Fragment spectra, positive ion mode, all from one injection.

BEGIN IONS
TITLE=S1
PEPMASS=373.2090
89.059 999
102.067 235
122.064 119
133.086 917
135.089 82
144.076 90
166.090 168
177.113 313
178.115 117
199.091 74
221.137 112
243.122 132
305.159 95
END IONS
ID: Likely magnesium adduct ion: MgC17H35NO4S+. It comes off at 3.8 min.

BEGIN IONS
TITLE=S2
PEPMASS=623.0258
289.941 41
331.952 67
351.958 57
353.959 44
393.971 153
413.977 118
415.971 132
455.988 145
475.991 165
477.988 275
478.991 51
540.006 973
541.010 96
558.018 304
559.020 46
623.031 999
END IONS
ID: Reads as inorganic or metal-containing ion. It comes off at 0.0 min.

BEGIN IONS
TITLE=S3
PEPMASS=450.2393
87.045 6 C4H7O2+
89.059 23
131.070 8
133.085 37
144.076 33
166.088 16
177.113 31
188.103 11
221.139 9
447.235 61
447.736 47
448.238 23
450.243 999
END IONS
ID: Best ion formula, uncertain: C26H32N3O4+. Another ion of the same compound would help confirm this. It comes off at 3.9 min.

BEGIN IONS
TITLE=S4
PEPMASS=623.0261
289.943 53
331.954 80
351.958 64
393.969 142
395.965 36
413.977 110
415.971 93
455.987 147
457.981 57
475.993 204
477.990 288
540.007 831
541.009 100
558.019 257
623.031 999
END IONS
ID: Reads as inorganic or metal-containing ion. It comes off at 1.1 min.

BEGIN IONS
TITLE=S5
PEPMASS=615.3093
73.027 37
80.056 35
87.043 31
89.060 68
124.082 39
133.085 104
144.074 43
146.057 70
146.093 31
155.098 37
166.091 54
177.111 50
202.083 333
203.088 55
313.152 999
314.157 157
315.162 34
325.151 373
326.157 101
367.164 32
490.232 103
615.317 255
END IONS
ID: [M+Na]+ of C33H44N4O6; best candidate, uncertain: Urobilinogen, CCC1=C(C)C(Cc2[nH]c(Cc3[nH]c(CC4NC(=O)C(C)=C4CC)c(C)c3CCC(=O)O)c(CCC(=O)O)c2C)NC1=O. It comes off at 5.7 min.
Ranked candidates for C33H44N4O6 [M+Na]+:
- Urobilinogen, CCC1=C(C)C(Cc2[nH]c(Cc3[nH]c(CC4NC(=O)C(C)=C4CC)c(C)c3CCC(=O)O)c(CCC(=O)O)c2C)NC1=O, p=53%
- CCC1=C(C)C(Cc2[nH]c(Cc3[nH]c(CC4NC(=O)C(CC)=C4C)c(C)c3CCC(=O)O)c(CCC(=O)O)c2C)NC1=O, p=16%
- something else, p=31%

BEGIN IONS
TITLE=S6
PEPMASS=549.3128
87.045 56 C4H7O2+
89.060 680 C4H9O2+
102.067 42
124.079 52
133.085 999
134.089 67
144.077 633
155.098 72
166.090 549
175.097 40
177.112 568
178.115 60
188.103 238
199.124 43
210.116 185
221.137 215
232.128 69
254.141 31
265.165 84 C12H25O6+
309.193 56 C14H29O7+
331.174 30
546.282 43
END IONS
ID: Ion C23H49O14+, likely [M+H]+ of C23H48O14; structure open. It comes off at 4.1 min.
Ranked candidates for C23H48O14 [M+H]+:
- OCCOCCOCCOCCOCCOC(CO)(CO)OCCOCCOCCOCCOCCO, p=18%
- something else, p=82%

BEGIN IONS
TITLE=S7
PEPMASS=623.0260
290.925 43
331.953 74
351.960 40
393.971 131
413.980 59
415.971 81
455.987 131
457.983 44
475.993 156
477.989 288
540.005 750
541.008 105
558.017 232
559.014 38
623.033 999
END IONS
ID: Reads as inorganic or metal-containing ion. It comes off at 1.7 min.

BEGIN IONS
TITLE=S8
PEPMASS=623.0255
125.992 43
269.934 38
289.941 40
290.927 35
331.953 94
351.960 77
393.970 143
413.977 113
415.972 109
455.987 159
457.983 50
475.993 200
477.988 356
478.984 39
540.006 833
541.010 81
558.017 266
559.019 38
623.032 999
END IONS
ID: Reads as inorganic or metal-containing ion. It comes off at 0.1 min.

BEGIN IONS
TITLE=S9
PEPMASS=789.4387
89.058 10 C4H9O2+ (piece *CCOCCO)
133.085 28
134.089 7
177.111 17
178.115 8
630.267 5
768.463 11
789.446 999 C34H70NaO18+ precursor
END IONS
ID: [M+Na]+ of C34H70O18, probably HO-PEG17-OH, OCCOCCOCCOCCOCCOCCOCCOCCOCCOCCOCCOCCOCCOCCOCCOCCOCCO. It comes off at 3.8 min.
Ranked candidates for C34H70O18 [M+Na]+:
- HO-PEG17-OH, OCCOCCOCCOCCOCCOCCOCCOCCOCCOCCOCCOCCOCCOCCOCCOCCOCCO, p=80%
- something else, p=20%

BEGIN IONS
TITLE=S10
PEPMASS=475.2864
70.065 179 C4H8N+
72.082 35
73.029 107 C3H5O2+
73.065 45 C4H9O+
80.054 32
87.044 43 C4H7O2+
89.060 367
102.067 121 C3H8N3O+
120.081 358 C8H10N+
124.081 62
132.102 35
133.087 177
217.127 37
219.150 127 C13H19N2O+
229.155 591 C11H21N2O3+
230.157 152
239.124 31
332.056 40
451.963 31
467.025 34
472.255 999
472.759 462
473.258 147
473.760 60
END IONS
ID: Ion C25H39N4O5+, likely [M+H]+ of C25H38N4O5; structure open. It comes off at 4.0 min.
Ranked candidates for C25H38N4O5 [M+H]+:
- CCC(C)C(NC(=O)C1CCCN1C(=O)C(Cc1ccccc1)NC(=O)C(N)C(C)C)C(=O)O (in silico), p=7%
- CCC(C)C(NC(=O)C1CCCN1C(=O)C(NC(=O)C(N)Cc1ccccc1)C(C)C)C(=O)O (in silico), p=5%
- something else, p=88%

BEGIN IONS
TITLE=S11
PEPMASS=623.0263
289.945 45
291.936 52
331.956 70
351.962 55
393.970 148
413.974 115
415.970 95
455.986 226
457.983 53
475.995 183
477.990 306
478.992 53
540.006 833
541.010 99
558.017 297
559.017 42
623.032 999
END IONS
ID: Reads as inorganic or metal-containing ion. It comes off at 2.7 min.

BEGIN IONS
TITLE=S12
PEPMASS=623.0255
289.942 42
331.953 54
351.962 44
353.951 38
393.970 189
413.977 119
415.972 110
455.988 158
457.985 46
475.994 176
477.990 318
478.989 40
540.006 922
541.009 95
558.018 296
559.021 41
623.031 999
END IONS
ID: Reads as inorganic or metal-containing ion. It comes off at 0.6 min.

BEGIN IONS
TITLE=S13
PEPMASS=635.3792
87.044 211 C4H7O2+
89.059 633 C4H9O2+ (piece *CCOCCO)
116.070 54
120.081 48
131.070 82
133.085 999
134.088 82
175.095 52 C8H15O4+
177.113 248
178.115 60
227.139 47
265.166 82 C12H25O6+ (piece *CCOCCOCCOCCOCCOCCO)
396.210 52
END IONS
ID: [M+H]+ of C28H58O15, probably HO-PEG14-OH, OCCOCCOCCOCCOCCOCCOCCOCCOCCOCCOCCOCCOCCOCCO. A better scan would help confirm this. It comes off at 3.7 min.
Ranked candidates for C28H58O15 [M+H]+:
- HO-PEG14-OH, OCCOCCOCCOCCOCCOCCOCCOCCOCCOCCOCCOCCOCCOCCO, p=76%
- something else, p=24%

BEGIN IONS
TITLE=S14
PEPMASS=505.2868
87.044 126 C4H7O2+
89.059 823 C4H9O2+
102.067 77
123.042 61 C7H7O2+
133.086 999
134.089 52
144.077 493
155.097 84
166.090 203
177.112 578
180.101 72
188.104 230
199.121 52
210.116 70
221.137 78
223.098 61 C12H15O4+
232.127 125
247.168 53 C16H23O2+
265.161 127
283.172 53 C12H27O7+
447.923 62
460.208 62
503.270 123
503.598 131
END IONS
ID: Best ion formula, uncertain: C21H45O13+. A better scan would help confirm this. It comes off at 4.1 min.

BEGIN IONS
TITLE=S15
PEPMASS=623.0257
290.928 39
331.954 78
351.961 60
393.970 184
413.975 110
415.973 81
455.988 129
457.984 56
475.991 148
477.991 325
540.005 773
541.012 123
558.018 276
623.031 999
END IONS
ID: Reads as inorganic or metal-containing ion. It comes off at 3.8 min.

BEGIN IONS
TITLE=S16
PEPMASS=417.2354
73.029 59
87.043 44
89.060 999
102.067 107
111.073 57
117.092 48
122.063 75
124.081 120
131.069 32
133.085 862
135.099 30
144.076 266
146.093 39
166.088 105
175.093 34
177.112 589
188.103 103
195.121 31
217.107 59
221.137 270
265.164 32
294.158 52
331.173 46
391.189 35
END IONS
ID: Likely magnesium adduct ion: MgC13H37N4O9+. It comes off at 3.9 min.

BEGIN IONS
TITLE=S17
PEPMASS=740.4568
87.044 266 C4H7O2+
89.059 796 C4H9O2+
133.085 999
134.089 83
175.096 148 C8H15O4+
177.112 429
178.113 126
221.137 242
353.209 114 C23H29O3+
441.258 77
723.437 86 C32H67O17+ (loss of NH3)
724.429 109 C31H66NO17+ (loss of CH4)
740.451 123
END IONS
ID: Tentatively HO-PEG16-OH, OCCOCCOCCOCCOCCOCCOCCOCCOCCOCCOCCOCCOCCOCCOCCOCCO or a related isomer (C32H66O17, [M+NH4]+). A better scan would help confirm this. It comes off at 3.8 min.
Ranked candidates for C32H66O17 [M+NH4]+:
- HO-PEG16-OH, OCCOCCOCCOCCOCCOCCOCCOCCOCCOCCOCCOCCOCCOCCOCCOCCO, p=38%
- something else, p=62%

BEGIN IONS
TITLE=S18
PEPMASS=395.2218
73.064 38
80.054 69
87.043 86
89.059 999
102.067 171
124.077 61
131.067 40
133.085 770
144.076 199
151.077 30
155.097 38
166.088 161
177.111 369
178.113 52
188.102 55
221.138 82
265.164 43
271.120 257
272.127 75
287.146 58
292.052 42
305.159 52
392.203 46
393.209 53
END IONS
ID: Likely magnesium adduct ion: MgC18H33N3O5+. It comes off at 3.8 min.

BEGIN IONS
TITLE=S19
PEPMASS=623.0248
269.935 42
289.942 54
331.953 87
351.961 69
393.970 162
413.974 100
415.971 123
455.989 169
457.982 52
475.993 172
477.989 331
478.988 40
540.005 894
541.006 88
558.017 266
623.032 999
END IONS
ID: Reads as inorganic or metal-containing ion. It comes off at 0.6 min.

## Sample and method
Sample origin: Homo sapiens
Instrument: maXis
Clinical group: Crohn's disease
Material: feces
Project: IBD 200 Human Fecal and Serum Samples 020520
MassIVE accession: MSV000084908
